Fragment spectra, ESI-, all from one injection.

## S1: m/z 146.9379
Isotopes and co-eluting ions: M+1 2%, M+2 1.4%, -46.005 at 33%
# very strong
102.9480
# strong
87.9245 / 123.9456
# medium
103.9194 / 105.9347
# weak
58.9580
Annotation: Probably not a sample metabolite as such: iron adduct ion, FeC2H3O4-. Observed at 0.4 min. Energy setting: 57.

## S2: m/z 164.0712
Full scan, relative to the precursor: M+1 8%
# very strong
147.0445 [C9H7O2- (NH3 lost)]
# strong
164.0711 [C9H10NO2- precursor] / 72.0081 [C2H2NO2- (C7H8 lost)]
# weak
118.8411
Annotation: Likely formula C9H11NO2 ([M-H]-, ion C9H10NO2-). Observed at 0.4 min. Energy setting: 57.
Ranked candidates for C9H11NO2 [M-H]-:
- 0.30 Phenylalanine, NC(Cc1ccccc1)C(=O)O
- 0.70 not listed

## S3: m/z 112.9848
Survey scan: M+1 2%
# very strong
68.9948 [CF3- (CO2 lost)]
# weak
112.9852 [C2F3O2- precursor]
Annotation: [M-H]- of C2HF3O2, probably Trifluoroacetic acid, O=C(O)C(F)(F)F. A better scan would help confirm this. Observed at 0.4 min. Energy setting: 57.
Ranked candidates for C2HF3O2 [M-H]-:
- 0.77 Trifluoroacetic acid, O=C(O)C(F)(F)F
- 0.23 not listed

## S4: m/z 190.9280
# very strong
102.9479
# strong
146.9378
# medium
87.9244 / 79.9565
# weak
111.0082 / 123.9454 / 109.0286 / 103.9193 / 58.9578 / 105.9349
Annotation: Likely inorganic or metal-containing ion. Observed at 0.4 min. Energy setting: 57.

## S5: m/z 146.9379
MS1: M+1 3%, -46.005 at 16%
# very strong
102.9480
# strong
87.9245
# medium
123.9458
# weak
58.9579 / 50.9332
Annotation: Probably not a sample metabolite as such: iron adduct ion, FeC2H3O4-. Observed at 0.4 min. Energy setting: 57.

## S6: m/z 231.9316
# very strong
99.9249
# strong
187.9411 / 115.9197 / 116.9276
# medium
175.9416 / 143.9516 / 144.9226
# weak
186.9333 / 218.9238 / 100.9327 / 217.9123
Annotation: Likely inorganic or metal-containing ion. Observed at 0.4 min. Energy setting: 57.

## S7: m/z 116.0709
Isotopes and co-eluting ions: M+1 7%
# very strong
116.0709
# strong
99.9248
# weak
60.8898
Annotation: The ion is C5H10NO2-. A better scan would help confirm this. Observed at 0.5 min. Energy setting: 57.

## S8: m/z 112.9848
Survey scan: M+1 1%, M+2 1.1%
# very strong
68.9949 [CF3- (CO2 lost)]
Annotation: [M-H]- of C2HF3O2; best candidate, uncertain: Trifluoroacetic acid, O=C(O)C(F)(F)F. Observed at 0.5 min. Energy setting: 57.
Ranked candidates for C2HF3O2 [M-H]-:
- 0.60 Trifluoroacetic acid, O=C(O)C(F)(F)F
- 0.40 not listed

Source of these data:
Acquired on: Thermo Q Exactive HF hybrid Orbitrap
Run type: pooled QC
Sample: sample source: bacterial growth media; material: Media; factor: Pool
Data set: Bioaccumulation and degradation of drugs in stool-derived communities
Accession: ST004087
